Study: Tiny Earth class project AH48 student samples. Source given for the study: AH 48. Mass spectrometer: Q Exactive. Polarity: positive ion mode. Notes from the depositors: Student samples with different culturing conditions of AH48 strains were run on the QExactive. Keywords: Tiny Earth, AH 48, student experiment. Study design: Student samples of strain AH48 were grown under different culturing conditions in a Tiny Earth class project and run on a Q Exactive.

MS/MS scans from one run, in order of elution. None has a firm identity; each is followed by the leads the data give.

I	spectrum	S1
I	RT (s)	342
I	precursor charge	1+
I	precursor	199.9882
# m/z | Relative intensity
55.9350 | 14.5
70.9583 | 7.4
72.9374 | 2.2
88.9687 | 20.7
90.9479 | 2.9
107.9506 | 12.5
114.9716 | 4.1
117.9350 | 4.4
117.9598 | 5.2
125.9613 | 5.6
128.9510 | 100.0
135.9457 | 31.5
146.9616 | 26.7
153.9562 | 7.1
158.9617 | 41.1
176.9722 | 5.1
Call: Likely inorganic or metal-containing ion.

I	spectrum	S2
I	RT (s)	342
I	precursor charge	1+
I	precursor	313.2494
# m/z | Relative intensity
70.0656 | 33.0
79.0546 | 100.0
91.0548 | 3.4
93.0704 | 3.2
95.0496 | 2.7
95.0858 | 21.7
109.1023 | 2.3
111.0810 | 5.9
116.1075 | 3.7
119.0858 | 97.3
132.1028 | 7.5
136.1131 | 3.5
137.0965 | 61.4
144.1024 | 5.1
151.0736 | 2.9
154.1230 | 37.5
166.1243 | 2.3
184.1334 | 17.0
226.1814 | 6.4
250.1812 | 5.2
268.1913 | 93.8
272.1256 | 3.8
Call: Tentative composition C17H33N2O3+.
Annotated peaks: m/z 70.0656 C4H8N+; m/z 79.0546 C6H7+; m/z 95.0858 C7H11+; m/z 111.0810 C7H11O+; m/z 119.0858 C9H11+ loss of C8H22N2O3; m/z 132.1028 C6H14NO2+ loss of C11H19NO; m/z 137.0965 C9H13O+ loss of C8H20N2O2; m/z 144.1024 C7H14NO2+ loss of C10H19NO; m/z 154.1230 C9H16NO+ loss of C8H17NO2; m/z 184.1334 C10H18NO2+ loss of C7H15NO; m/z 226.1814 C13H24NO2+ loss of C4H9NO; m/z 250.1812 C15H24NO2+ loss of C2H9NO; m/z 268.1913 C15H26NO3+ loss of C2H7N

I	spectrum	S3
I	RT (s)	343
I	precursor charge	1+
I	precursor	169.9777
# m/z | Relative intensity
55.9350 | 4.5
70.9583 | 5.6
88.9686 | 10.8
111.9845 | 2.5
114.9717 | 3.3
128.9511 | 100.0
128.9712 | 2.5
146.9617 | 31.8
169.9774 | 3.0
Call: Likely inorganic or metal-containing ion.

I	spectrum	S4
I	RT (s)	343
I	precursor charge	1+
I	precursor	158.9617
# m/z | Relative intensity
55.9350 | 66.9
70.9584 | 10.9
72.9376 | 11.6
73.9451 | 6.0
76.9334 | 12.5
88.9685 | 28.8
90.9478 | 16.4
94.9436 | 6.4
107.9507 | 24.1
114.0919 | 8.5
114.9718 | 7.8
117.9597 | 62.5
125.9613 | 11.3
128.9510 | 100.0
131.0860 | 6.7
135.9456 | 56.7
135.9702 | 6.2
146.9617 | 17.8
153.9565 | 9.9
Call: Likely inorganic or metal-containing ion.

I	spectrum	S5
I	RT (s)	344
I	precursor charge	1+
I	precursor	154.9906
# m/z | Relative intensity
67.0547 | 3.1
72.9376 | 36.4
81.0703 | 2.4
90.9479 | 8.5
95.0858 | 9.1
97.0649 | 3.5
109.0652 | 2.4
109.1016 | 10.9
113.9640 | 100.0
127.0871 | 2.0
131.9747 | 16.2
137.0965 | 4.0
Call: Likely inorganic or metal-containing ion.

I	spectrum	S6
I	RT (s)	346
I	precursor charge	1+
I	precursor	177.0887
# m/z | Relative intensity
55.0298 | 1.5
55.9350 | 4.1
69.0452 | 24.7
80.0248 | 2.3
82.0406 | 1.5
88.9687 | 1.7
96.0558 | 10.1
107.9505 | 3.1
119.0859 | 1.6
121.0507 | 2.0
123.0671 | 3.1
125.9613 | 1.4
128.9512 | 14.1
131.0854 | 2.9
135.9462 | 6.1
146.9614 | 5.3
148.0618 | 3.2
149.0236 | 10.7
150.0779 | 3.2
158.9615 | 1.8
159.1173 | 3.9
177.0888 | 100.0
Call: Ion formula C7H9N6+; adduct and structure open. A better scan would help confirm this.

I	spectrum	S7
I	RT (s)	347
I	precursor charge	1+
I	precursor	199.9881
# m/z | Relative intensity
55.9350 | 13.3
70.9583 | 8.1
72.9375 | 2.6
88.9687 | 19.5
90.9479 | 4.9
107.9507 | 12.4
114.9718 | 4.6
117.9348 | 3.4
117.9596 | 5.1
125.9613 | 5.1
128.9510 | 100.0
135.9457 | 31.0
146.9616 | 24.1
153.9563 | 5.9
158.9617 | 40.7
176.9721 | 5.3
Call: Likely inorganic or metal-containing ion.

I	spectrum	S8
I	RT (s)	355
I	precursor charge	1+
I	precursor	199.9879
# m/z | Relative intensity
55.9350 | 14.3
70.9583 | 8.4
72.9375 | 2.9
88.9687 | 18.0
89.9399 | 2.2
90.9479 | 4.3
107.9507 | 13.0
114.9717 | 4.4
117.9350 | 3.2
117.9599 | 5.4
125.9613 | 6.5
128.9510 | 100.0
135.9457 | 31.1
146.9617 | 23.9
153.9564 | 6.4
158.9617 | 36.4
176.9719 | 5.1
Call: Likely inorganic or metal-containing ion.

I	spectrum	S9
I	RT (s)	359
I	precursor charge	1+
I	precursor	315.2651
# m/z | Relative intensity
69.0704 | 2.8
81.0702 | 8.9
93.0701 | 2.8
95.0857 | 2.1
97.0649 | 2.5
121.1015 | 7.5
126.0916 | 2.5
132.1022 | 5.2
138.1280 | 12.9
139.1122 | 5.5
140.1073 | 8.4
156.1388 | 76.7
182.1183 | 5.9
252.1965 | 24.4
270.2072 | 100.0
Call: Neutral losses: C2H7N to 270.2072. Candidate ion formulas, none certain: C17H35N2O3+, score 0.86. Top candidate: [M+H]+ of C17H34N2O3. Under C17H35N2O3+: fragments: 270.2072 C15H28NO3+, 252.1965 C15H26NO2+, 156.1388 C9H18NO+, 140.1073 C8H14NO+, 139.1122 C9H15O+, 138.1280 C9H16N+, 132.1022 C6H14NO2+, 121.1015 C9H13+, 81.0702 C6H9+. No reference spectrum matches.

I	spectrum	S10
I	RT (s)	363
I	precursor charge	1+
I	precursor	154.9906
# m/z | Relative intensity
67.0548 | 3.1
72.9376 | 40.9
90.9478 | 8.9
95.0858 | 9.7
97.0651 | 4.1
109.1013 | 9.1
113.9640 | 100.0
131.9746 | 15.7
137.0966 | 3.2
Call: Likely inorganic or metal-containing ion.

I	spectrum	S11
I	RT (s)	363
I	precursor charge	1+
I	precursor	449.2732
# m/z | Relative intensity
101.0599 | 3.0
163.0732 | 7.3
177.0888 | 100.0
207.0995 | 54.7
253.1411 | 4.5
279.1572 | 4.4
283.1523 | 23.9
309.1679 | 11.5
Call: No confident formula. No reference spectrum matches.

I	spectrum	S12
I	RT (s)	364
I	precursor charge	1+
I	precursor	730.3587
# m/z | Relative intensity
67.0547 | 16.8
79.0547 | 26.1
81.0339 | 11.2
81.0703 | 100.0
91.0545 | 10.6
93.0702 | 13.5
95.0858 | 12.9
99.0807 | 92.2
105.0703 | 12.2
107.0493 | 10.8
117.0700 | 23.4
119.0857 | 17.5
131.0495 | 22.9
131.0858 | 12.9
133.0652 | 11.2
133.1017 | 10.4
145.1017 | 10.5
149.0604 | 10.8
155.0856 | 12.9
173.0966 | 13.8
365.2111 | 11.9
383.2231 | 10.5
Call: By mass alone: 155.0856 C12H11+, 145.1017 C11H13+, 133.1017 C10H13+, 131.0858 C10H11+, 119.0857 C9H11+, 117.0700 C9H9+, 107.0493 C7H7O+, 105.0703 C8H9+, 99.0807 C6H11O+, 95.0858 C7H11+, 93.0702 C7H9+, 91.0545 C7H7+, 81.0703 C6H9+, 81.0339 C5H5O+, 79.0547 C6H7+, 67.0547 C5H7+. Candidate ion formulas, none certain: C35H57NO13P+, score 0.20. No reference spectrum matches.

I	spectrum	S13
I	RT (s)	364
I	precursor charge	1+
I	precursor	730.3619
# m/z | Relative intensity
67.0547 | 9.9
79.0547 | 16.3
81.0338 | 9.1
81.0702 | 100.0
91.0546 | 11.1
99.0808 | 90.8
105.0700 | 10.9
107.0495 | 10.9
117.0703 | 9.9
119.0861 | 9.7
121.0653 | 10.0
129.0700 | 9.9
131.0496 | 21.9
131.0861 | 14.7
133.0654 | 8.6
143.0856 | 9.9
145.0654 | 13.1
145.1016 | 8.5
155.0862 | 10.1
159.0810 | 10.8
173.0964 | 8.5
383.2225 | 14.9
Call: By mass alone: 155.0862 C12H11+, 145.1016 C11H13+, 143.0856 C11H11+, 131.0861 C10H11+, 129.0700 C10H9+, 121.0653 C8H9O+, 119.0861 C9H11+, 117.0703 C9H9+, 107.0495 C7H7O+, 105.0700 C8H9+, 99.0808 C6H11O+, 91.0546 C7H7+, 81.0702 C6H9+, 81.0338 C5H5O+, 79.0547 C6H7+, 67.0547 C5H7+. Candidate ion formulas, none certain: C43H56NO5S2+, score 0.47; C30H56N3O17+, score 0.10. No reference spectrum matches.

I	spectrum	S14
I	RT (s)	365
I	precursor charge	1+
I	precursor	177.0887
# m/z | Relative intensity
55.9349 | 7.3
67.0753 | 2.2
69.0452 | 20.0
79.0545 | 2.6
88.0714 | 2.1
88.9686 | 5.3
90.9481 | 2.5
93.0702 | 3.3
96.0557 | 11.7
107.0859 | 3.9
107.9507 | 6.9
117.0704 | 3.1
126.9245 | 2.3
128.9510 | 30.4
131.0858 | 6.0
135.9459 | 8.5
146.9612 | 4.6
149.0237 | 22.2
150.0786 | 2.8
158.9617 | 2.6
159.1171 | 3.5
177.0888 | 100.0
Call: By mass alone: 107.0859 C8H11+, 96.0557 C4H6N3+, 93.0702 C7H9+, 79.0545 C6H7+, 69.0452 C3H5N2+. No confident formula. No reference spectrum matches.

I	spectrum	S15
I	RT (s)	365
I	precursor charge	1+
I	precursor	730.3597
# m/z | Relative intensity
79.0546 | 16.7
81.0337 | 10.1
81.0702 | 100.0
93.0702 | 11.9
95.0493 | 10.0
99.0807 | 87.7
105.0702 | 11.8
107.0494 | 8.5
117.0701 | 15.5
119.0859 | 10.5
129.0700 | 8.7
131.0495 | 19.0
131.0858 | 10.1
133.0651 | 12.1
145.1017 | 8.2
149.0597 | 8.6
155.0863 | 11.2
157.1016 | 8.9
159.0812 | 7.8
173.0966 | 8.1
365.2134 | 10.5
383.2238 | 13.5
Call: By mass alone: 157.1016 C12H13+, 155.0863 C12H11+, 145.1017 C11H13+, 131.0858 C10H11+, 129.0700 C10H9+, 119.0859 C9H11+, 117.0701 C9H9+, 107.0494 C7H7O+, 105.0702 C8H9+, 99.0807 C6H11O+, 95.0493 C6H7O+, 93.0702 C7H9+, 81.0702 C6H9+, 81.0337 C5H5O+, 79.0546 C6H7+. Candidate ion formulas, none certain: C42H52NO10+, score 0.37. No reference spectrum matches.

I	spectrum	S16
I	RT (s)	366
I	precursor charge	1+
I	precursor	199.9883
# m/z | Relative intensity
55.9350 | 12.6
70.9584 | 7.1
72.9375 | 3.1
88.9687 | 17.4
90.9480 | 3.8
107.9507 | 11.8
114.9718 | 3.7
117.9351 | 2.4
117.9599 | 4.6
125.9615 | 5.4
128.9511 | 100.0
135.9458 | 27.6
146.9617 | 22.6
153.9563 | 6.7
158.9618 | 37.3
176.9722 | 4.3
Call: Likely inorganic or metal-containing ion.

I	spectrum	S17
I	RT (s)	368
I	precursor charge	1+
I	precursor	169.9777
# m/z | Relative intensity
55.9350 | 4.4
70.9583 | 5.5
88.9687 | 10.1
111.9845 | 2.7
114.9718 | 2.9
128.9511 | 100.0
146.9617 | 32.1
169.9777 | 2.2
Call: Likely inorganic or metal-containing ion.

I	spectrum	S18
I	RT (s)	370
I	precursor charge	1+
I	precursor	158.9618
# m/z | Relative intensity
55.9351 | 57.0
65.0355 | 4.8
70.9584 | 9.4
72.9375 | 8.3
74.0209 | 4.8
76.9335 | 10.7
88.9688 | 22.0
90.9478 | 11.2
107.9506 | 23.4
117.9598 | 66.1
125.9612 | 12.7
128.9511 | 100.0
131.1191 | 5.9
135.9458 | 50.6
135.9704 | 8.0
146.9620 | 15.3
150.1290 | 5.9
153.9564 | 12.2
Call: Likely inorganic or metal-containing ion.

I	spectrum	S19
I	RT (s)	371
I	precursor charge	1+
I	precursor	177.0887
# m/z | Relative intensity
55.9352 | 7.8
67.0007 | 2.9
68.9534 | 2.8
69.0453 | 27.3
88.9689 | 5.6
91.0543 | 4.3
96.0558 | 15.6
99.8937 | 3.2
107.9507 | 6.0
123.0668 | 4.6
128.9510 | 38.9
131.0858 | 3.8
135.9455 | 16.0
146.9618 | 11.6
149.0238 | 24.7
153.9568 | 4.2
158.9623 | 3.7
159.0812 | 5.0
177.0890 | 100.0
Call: Tentative composition C7H9N6+. This spectrum alone may not be enough to confirm it.

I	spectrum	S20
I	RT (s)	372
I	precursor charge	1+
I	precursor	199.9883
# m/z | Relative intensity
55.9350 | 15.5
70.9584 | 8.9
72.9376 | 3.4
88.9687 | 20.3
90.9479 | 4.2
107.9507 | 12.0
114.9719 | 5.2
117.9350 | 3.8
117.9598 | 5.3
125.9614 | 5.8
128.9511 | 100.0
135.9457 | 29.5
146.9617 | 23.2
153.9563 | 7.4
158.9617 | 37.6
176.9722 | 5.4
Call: Likely inorganic or metal-containing ion.

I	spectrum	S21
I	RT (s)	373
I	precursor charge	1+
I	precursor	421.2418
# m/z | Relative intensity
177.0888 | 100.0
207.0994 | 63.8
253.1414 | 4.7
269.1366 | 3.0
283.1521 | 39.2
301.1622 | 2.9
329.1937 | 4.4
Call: Likely COCOCN(COC)c1nc(N(COC)COC)nc(N(COC)COC)n1 (C16H32N6O7, [M+H]+). Likely class: Organonitrogen compounds.
Annotated peaks: m/z 177.0888 C7H9N6+; m/z 207.0994 C8H11N6O+; m/z 329.1937 C13H25N6O4+ loss of C3H8O3
Structure candidates for C16H32N6O7 [M+H]+, most likely first: COCOCN(COC)c1nc(N(COC)COC)nc(N(COC)COC)n1 (76%); other (24%)

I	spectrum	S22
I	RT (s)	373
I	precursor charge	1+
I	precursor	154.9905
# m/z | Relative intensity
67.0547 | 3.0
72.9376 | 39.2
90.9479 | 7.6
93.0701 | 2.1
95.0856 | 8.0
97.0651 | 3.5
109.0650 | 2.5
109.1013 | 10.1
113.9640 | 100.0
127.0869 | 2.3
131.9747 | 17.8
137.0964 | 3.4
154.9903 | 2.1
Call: Likely inorganic or metal-containing ion.
